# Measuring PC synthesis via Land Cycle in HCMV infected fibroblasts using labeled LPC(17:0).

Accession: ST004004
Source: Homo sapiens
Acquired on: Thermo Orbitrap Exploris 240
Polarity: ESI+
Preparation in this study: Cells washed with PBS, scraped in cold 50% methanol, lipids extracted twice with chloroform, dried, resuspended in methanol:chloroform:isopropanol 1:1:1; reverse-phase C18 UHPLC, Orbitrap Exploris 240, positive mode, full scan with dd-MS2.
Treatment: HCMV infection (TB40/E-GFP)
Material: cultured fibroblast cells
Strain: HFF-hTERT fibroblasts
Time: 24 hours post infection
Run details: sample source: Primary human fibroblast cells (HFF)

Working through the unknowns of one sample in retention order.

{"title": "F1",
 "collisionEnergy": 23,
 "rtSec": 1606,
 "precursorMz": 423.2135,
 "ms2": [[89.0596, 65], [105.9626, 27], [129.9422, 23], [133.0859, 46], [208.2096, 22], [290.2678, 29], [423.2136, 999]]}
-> Best ion formula, uncertain: C24H32NaO5+. This ion alone may not settle the call. Confidence 0.59.

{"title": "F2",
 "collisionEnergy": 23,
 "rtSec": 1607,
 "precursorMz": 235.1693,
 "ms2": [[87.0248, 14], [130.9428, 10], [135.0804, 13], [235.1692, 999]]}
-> Best ion formula, uncertain: C15H23O2+.

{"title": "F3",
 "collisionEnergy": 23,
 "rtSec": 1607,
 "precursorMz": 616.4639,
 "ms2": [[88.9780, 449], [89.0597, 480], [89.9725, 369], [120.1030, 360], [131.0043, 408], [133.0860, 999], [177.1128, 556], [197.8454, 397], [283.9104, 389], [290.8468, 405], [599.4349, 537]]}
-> Best ion formula, uncertain: C30H66NO11+. A better scan would help confirm this.

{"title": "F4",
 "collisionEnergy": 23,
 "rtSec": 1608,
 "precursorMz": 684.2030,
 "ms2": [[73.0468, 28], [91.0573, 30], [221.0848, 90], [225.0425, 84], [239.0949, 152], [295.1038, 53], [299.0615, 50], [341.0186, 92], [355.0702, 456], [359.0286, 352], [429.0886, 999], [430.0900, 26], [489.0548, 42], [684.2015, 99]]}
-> Likely siloxane background ion. Confidence 0.95.

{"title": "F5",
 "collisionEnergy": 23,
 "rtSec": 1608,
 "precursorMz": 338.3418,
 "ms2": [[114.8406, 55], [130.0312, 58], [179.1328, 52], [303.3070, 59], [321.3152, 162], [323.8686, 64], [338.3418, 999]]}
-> Best ion formula, uncertain: C22H44NO+.

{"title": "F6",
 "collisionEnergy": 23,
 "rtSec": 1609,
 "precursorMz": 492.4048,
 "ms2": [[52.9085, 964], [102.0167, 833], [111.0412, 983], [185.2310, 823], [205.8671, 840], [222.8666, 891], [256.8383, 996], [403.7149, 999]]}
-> Best ion formula, uncertain: C30H54NO4+. A better scan would help confirm this. Some main peaks are unassigned, so the spectrum may be mixed.

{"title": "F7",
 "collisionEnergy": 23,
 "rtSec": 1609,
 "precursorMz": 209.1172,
 "ms2": [[135.0804, 778, "C9H11O+ (C3H6O2 lost)"], [149.0230, 25], [202.0659, 21], [209.1172, 999, "C12H17O3+ precursor"]]}
-> Likely formula C12H16O3 ([M+H]+, ion C12H17O3+). Confidence 0.77.

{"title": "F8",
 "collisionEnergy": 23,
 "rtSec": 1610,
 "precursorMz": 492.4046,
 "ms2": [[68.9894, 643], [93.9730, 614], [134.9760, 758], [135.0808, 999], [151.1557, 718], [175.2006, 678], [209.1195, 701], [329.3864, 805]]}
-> Best ion formula, uncertain: C30H54NO4+. A better scan would help confirm this. Some main peaks are unassigned, so the spectrum may be mixed.

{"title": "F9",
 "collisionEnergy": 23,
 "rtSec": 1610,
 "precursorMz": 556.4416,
 "ms2": [[85.0734, 277], [89.0598, 755, "C4H9O2+"], [133.0861, 711, "C6H13O3+"], [191.2210, 250], [202.0658, 419], [267.1961, 277, "C16H27O3+"], [371.2282, 999, "C16H35O9+"], [501.1816, 262]]}
-> [M+NH4]+ of C28H58O9; a weak lead is Octaethylene glycol monododecyl ether, CCCCCCCCCCCCOCCOCCOCCOCCOCCOCCOCCOCCO or something close to it. Class: Organooxygen compounds. Confidence 0.65.
Chance of each structure for C28H58O9 [M+NH4]+: Octaethylene glycol monododecyl ether, CCCCCCCCCCCCOCCOCCOCCOCCOCCOCCOCCOCCO: 65% | not listed: 35%

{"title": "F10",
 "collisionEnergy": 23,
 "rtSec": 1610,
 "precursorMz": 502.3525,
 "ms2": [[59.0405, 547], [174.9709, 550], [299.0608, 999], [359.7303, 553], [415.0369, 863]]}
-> Likely siloxane background ion. A better scan would help confirm this. Confidence 0.93.

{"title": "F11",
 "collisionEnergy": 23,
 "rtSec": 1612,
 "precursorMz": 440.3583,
 "ms2": [[93.0341, 724, "C6H5O+"], [163.0743, 694, "C10H11O2+"], [202.9928, 815], [238.9551, 721], [331.9486, 877], [423.3317, 999, "C22H47O7+ (NH3 lost)"]]}
-> Likely formula C22H46O7 ([M+NH4]+, ion C22H50NO7+). A better scan would help confirm this. Confidence 0.71.
Chance of each structure for C22H46O7 [M+NH4]+: CCCCCCCCCCOCCOCCOCCOCCOCCOCCO: 29% | CCCCCCC(CCC)OCCOCCOCCOCCOCCOCCO: 3% | not listed: 68%

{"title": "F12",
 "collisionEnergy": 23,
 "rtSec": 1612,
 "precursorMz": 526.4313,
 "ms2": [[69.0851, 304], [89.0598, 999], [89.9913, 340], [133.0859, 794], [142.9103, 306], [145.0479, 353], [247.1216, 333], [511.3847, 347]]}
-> The ion is C27H60NO8+. A better scan would help confirm this.

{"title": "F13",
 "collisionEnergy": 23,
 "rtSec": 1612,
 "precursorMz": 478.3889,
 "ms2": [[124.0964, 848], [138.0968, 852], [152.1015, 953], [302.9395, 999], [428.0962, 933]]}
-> Best ion formula, uncertain: C29H52NO4+. Some main peaks are unassigned, so the spectrum may be mixed. The spectrum may be mixed.

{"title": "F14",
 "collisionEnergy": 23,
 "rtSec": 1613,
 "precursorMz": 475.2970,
 "ms2": [[81.8977, 94], [125.1070, 113], [150.8546, 116], [202.0889, 189], [218.0145, 98], [298.1002, 94], [363.1722, 999, "C20H28O4P+"], [415.4300, 100], [419.2333, 471, "C24H36O4P+ (C4H8 lost)"], [475.2975, 122, "C28H44O4P+ precursor"]]}
-> Best ion formula, uncertain: C28H44O4P+. A better scan would help confirm this. Confidence 0.85.
Chance of each structure for C28H43O4P [M+H]+: bis(2,4-ditert-butylphenyl) hydrogen phosphate, CC(C)(C)c1ccc(OP(=O)(O)Oc2ccc(C(C)(C)C)cc2C(C)(C)C)c(C(C)(C)C)c1: 30% | CC(C)(C)CC(C)(C)c1ccc(OP(=O)(O)Oc2ccc(C(C)(C)CC(C)(C)C)cc2)cc1: 23% | bis(4-octylphenyl) hydrogen phosphate, CCCCCCCCc1ccc(OP(=O)(O)Oc2ccc(CCCCCCCC)cc2)cc1: 3% | not listed: 44%

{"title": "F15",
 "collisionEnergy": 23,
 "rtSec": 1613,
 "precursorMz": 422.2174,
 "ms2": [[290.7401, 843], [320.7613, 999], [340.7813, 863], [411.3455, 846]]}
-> Best ion formula, uncertain: C22H32NO7+. This ion alone may not settle the call. Some main peaks are unassigned, so the spectrum may be mixed.

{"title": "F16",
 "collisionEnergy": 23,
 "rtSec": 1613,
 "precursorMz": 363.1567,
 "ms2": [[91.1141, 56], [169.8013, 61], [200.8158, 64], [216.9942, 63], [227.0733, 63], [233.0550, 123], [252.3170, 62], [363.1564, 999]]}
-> Best ion formula, uncertain: C21H24NaO4+. This ion alone may not settle the call.

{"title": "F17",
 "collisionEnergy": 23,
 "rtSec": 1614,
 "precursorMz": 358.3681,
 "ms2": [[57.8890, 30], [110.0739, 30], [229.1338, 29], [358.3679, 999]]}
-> Best ion formula, uncertain: C22H48NO2+. The spectrum may be mixed.

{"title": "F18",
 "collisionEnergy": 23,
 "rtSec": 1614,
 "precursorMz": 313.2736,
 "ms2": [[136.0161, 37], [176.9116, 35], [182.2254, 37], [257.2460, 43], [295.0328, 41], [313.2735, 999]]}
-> Best ion formula, uncertain: C19H37O3+.

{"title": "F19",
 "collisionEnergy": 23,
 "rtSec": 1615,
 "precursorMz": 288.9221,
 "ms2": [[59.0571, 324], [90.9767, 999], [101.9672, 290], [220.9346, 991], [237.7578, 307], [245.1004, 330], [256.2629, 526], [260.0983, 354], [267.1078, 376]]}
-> Likely inorganic or metal-containing ion. A better scan would help confirm this. Confidence 0.78.

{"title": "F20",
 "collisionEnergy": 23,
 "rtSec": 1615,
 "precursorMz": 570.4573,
 "ms2": [[66.0687, 240], [83.9276, 217], [89.0597, 370, "C4H9O2+"], [133.0860, 604, "C6H13O3+"], [153.8048, 218], [177.1123, 505, "C8H17O4+"], [197.7885, 232], [336.7121, 243], [343.3149, 213], [371.2281, 999, "C16H35O9+"], [460.1746, 228], [561.6395, 230]]}
-> Best ion formula, uncertain: C29H64NO9+. Confidence 0.53.

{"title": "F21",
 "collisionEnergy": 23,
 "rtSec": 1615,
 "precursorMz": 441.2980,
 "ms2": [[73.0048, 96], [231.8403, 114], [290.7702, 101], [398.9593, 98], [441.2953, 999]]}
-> Best ion formula, uncertain: C26H42NaO4+. This ion alone may not settle the call. The spectrum may be mixed.

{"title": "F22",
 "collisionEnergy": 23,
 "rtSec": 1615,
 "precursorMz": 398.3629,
 "ms2": [[59.0697, 44], [98.0964, 72, "C6H12N+"], [116.1069, 432, "C6H14NO+"], [134.1175, 898, "C6H16NO2+"], [169.0693, 37], [190.1574, 45], [323.2944, 153, "C21H39O2+ (C3H9NO lost)"], [326.1878, 37], [380.3519, 760, "C24H46NO2+ (H2O lost)"], [398.3633, 999, "C24H48NO3+ precursor"]]}
-> Tentatively the lipid FA 18:1 amide of diisopropanolamine (C24H47NO3, [M+H]+). Confidence 0.62.

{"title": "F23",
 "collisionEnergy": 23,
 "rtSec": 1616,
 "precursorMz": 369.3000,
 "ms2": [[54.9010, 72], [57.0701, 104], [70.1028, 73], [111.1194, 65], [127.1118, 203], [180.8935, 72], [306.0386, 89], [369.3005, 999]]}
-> Best ion formula, uncertain: C22H41O4+.

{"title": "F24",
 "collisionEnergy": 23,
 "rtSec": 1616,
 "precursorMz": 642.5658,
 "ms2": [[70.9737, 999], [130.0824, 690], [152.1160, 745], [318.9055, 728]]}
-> Best ion formula, uncertain: C38H76NO6+. A better scan would help confirm this. Some main peaks are unassigned, so the spectrum may be mixed.

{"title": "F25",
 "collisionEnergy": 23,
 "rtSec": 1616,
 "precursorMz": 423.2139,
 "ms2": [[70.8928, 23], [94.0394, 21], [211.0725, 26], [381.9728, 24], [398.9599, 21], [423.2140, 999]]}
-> Best ion formula, uncertain: C24H32NaO5+. This ion alone may not settle the call.

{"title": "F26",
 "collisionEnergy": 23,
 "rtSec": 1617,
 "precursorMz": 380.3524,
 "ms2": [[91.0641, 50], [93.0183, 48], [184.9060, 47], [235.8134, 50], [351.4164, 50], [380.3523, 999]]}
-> Best ion formula, uncertain: C24H46NO2+. A better scan would help confirm this.

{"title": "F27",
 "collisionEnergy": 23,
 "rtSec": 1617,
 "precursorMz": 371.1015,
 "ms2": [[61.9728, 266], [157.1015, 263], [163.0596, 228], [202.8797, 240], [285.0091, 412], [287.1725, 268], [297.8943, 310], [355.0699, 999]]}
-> Likely siloxane background ion. A better scan would help confirm this. Confidence 0.93.

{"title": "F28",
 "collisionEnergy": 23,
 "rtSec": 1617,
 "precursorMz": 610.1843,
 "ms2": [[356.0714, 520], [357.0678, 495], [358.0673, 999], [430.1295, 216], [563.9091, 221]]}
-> Likely siloxane background ion. A better scan would help confirm this. Confidence 0.93.

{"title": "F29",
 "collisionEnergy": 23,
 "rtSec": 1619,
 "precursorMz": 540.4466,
 "ms2": [[89.0597, 409], [102.9120, 137], [130.9299, 137], [133.0859, 476], [177.1123, 282], [304.2988, 144], [327.2007, 999, "C14H31O8+"], [366.8250, 141], [540.4512, 178, "C28H62NO8+ precursor"]]}
-> [M+NH4]+ of C28H58O8; a weak lead is CCCCCCCCCCCCCCOCCOCCOCCOCCOCCOCCOCCO or something close to it. Confidence 0.51.
Chance of each structure for C28H58O8 [M+NH4]+: CCCCCCCCCCCCCCOCCOCCOCCOCCOCCOCCOCCO: 45% | not listed: 55%
